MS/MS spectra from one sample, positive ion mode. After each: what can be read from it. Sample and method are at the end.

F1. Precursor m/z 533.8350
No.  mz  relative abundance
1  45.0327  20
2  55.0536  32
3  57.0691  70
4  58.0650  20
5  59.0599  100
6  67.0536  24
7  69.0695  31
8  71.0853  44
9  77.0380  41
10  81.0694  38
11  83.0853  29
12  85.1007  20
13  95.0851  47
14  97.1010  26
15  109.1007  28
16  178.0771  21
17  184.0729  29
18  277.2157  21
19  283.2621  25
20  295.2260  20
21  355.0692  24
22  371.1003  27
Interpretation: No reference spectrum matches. Formula: undetermined. Low-mass fragments fit 97.1010 C7H13+, 83.0853 C6H11+, 71.0853 C5H11+, 69.0695 C5H9+, 58.0650 C3H8N+. Retention time: 1000 s.

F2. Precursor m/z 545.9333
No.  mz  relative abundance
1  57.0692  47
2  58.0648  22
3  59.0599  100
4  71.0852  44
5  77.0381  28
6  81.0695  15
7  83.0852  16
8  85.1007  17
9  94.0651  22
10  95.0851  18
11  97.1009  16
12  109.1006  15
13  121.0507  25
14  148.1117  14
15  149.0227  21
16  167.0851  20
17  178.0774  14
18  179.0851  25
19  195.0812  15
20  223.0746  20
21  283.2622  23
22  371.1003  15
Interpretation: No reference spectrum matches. Formula: undetermined. Low-mass fragments fit 97.1009 C7H13+, 94.0651 C6H8N+, 83.0852 C6H11+, 81.0695 C6H9+, 71.0852 C5H11+, 58.0648 C3H8N+. Retention time: 1002 s.

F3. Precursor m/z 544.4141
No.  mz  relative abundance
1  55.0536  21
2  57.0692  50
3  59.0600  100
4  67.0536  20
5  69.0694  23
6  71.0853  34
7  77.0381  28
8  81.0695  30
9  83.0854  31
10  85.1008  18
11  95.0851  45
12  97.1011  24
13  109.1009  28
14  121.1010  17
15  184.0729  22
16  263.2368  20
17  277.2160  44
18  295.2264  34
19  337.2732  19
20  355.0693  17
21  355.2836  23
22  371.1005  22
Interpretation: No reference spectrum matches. Formula: undetermined. Low-mass fragments fit 121.1010 C9H13+, 109.1009 C8H13+, 97.1011 C7H13+, 85.1008 C6H13+, 83.0854 C6H11+, 71.0853 C5H11+, 59.0600 C2H7N2+. Retention time: 1004 s.

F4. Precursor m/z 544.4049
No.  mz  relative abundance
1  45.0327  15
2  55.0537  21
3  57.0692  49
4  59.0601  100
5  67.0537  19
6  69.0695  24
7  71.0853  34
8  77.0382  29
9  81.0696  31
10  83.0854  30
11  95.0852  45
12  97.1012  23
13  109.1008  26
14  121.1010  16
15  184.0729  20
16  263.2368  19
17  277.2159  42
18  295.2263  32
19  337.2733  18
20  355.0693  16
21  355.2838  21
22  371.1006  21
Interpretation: Best ion formula, uncertain: C26H58NO10+. This spectrum alone may not be enough to confirm it. Estimated probability 0.65. Retention time: 1005 s.
Possible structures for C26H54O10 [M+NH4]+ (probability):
- 0.08 CC(O)COC(C)COC(C)COC(C)COC(C)COC(C)COC(C)COC(C)COCCO (in silico)
- 0.03 CCOCC(O)COC(C)COC(C)COC(C)COC(C)COC(C)COC(C)COC(C)CO
- 0.03 CC(CO)OCC(C)OCC(C)OCC(C)OCC(C)OCC(C)OCC(C)OCC(C)OCCO (in silico)
- 0.86 something else
Peaks:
- 45.0327 C2H5O+
- 55.0537 C4H7+
- 57.0692 C4H9+
- 67.0537 C5H7+
- 69.0695 C5H9+
- 71.0853 C5H11+
- 77.0382 C6H5+
- 81.0696 C6H9+
- 83.0854 C6H11+
- 95.0852 C7H11+
- 97.1012 C7H13+
- 109.1008 C8H13+
- 121.1010 C9H13+
- 184.0729 C9H12O4+•
- 263.2368 C18H31O+
- 277.2159 C18H29O2+
- 295.2263 C18H31O3+

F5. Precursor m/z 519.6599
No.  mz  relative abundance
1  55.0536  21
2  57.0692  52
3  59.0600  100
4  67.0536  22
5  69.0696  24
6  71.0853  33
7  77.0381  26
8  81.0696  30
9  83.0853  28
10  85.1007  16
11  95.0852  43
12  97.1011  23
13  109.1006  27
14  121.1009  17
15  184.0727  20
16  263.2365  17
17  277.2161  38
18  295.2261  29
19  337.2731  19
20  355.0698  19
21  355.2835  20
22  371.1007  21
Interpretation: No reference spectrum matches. Formula: undetermined. Low-mass fragments fit 121.1009 C9H13+, 97.1011 C7H13+, 95.0852 C7H11+, 83.0853 C6H11+, 81.0696 C6H9+, 71.0853 C5H11+, 69.0696 C5H9+, 59.0600 C2H7N2+. Retention time: 1006 s.

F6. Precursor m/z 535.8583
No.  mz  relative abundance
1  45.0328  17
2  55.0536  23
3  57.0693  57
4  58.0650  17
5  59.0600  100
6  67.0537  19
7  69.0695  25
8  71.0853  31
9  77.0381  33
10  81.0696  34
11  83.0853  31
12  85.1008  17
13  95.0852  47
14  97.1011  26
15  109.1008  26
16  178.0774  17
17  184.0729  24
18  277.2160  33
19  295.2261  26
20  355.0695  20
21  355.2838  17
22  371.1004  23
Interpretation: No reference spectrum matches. Formula: undetermined. Low-mass fragments fit 109.1008 C8H13+, 97.1011 C7H13+, 95.0852 C7H11+, 83.0853 C6H11+, 81.0696 C6H9+, 71.0853 C5H11+, 69.0695 C5H9+, 59.0600 C2H7N2+, 58.0650 C3H8N+. Retention time: 1006 s.

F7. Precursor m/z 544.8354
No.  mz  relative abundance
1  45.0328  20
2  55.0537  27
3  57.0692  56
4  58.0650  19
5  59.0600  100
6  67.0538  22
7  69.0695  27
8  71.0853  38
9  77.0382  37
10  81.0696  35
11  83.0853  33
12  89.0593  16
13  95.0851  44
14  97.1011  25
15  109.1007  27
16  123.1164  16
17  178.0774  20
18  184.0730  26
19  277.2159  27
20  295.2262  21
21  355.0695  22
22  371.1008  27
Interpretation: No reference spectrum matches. Formula: undetermined. Low-mass fragments fit 97.1011 C7H13+, 95.0851 C7H11+, 89.0593 C4H9O2+, 83.0853 C6H11+, 81.0696 C6H9+, 77.0382 C6H5+, 71.0853 C5H11+, 69.0695 C5H9+, 59.0600 C2H7N2+, 58.0650 C3H8N+. Retention time: 1007 s.

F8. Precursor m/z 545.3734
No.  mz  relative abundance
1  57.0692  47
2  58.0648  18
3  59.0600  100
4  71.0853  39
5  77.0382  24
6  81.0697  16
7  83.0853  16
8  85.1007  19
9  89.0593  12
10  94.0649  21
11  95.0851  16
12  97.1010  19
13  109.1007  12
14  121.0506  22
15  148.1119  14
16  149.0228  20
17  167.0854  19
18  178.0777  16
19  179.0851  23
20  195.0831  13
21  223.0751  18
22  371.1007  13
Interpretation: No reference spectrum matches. Formula: undetermined. Low-mass fragments fit 148.1119 C10H14N+, 97.1010 C7H13+, 94.0649 C6H8N+, 89.0593 C4H9O2+, 83.0853 C6H11+, 81.0697 C6H9+, 77.0382 C6H5+, 71.0853 C5H11+, 59.0600 C2H7N2+, 58.0648 C3H8N+. Retention time: 1009 s.

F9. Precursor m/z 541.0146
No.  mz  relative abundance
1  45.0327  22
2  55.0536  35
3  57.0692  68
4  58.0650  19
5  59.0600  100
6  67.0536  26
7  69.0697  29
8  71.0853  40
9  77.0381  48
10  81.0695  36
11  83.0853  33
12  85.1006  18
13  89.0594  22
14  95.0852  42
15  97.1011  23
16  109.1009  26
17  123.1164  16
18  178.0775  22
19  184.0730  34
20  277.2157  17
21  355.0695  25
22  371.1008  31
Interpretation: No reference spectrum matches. Formula: undetermined. Low-mass fragments fit 109.1009 C8H13+, 97.1011 C7H13+, 95.0852 C7H11+, 89.0594 C4H9O2+, 83.0853 C6H11+, 81.0695 C6H9+, 71.0853 C5H11+, 69.0697 C5H9+, 59.0600 C2H7N2+, 58.0650 C3H8N+. Retention time: 1009 s.

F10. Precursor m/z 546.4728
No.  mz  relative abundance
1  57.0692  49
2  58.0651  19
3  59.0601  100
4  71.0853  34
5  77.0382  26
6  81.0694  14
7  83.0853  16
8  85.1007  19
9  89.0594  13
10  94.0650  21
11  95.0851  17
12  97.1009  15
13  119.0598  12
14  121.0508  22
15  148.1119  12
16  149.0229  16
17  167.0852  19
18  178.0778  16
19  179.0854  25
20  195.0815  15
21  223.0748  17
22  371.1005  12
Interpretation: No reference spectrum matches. Formula: undetermined. Low-mass fragments fit 148.1119 C10H14N+, 97.1009 C7H13+, 95.0851 C7H11+, 94.0650 C6H8N+, 89.0594 C4H9O2+, 83.0853 C6H11+, 77.0382 C6H5+, 71.0853 C5H11+, 59.0601 C2H7N2+, 58.0651 C3H8N+. Retention time: 1009 s.

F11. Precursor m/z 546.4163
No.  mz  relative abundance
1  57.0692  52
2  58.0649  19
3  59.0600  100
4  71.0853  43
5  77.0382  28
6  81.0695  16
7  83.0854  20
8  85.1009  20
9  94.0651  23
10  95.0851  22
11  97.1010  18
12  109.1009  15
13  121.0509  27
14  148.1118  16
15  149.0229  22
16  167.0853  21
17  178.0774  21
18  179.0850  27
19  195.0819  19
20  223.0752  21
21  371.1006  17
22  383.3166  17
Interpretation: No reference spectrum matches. Formula: undetermined. Low-mass fragments fit 148.1118 C10H14N+, 109.1009 C8H13+, 97.1010 C7H13+, 94.0651 C6H8N+, 85.1009 C6H13+, 83.0854 C6H11+, 81.0695 C6H9+, 77.0382 C6H5+, 71.0853 C5H11+, 59.0600 C2H7N2+, 58.0649 C3H8N+. Retention time: 1010 s.

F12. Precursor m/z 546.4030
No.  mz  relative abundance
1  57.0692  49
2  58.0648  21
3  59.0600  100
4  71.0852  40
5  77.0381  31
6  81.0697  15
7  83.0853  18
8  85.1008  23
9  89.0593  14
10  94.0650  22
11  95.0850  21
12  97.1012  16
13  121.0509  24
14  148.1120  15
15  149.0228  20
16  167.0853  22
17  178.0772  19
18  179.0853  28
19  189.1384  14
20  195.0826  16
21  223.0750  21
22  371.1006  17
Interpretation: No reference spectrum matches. Formula: undetermined. Low-mass fragments fit 148.1120 C10H14N+, 97.1012 C7H13+, 94.0650 C6H8N+, 89.0593 C4H9O2+, 85.1008 C6H13+, 83.0853 C6H11+, 81.0697 C6H9+, 71.0852 C5H11+, 59.0600 C2H7N2+, 58.0648 C3H8N+. Retention time: 1014 s.

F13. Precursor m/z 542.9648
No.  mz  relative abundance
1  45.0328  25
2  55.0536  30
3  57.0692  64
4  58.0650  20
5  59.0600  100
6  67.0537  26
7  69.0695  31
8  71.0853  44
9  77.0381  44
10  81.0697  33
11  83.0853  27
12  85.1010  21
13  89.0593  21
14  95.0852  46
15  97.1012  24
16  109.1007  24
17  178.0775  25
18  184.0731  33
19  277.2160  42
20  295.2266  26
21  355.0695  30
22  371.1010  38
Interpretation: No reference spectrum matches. Formula: undetermined. Low-mass fragments fit 97.1012 C7H13+, 95.0852 C7H11+, 89.0593 C4H9O2+, 85.1010 C6H13+, 83.0853 C6H11+, 81.0697 C6H9+, 71.0853 C5H11+, 69.0695 C5H9+, 59.0600 C2H7N2+, 58.0650 C3H8N+. Retention time: 1020 s.

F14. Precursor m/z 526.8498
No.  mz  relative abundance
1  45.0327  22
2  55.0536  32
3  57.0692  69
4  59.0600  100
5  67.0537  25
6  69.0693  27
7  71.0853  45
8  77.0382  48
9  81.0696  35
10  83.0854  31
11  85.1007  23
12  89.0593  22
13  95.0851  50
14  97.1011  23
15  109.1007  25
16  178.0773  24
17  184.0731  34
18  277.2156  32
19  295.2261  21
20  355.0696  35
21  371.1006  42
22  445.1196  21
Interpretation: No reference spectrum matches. Formula: undetermined. Low-mass fragments fit 97.1011 C7H13+, 83.0854 C6H11+, 81.0696 C6H9+, 77.0382 C6H5+, 71.0853 C5H11+, 59.0600 C2H7N2+. Retention time: 1021 s.

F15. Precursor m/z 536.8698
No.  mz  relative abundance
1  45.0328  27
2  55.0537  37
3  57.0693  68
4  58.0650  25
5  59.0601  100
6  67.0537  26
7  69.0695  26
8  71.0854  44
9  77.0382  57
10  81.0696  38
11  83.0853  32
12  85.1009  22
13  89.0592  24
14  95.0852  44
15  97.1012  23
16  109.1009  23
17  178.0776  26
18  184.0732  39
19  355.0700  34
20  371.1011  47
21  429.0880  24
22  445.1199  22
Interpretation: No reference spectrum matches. Formula: undetermined. Low-mass fragments fit 109.1009 C8H13+, 97.1012 C7H13+, 95.0852 C7H11+, 85.1009 C6H13+, 83.0853 C6H11+, 81.0696 C6H9+, 77.0382 C6H5+, 71.0854 C5H11+, 69.0695 C5H9+, 59.0601 C2H7N2+, 58.0650 C3H8N+. Retention time: 1023 s.

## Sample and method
Organism listed for the study: Water
Study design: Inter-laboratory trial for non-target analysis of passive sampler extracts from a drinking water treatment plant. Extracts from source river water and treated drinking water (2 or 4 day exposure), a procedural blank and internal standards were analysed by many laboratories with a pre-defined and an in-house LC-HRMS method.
This injection: method: pre-defined method, reversed-phase LC-HRMS; material: drinking water passive sampler extract
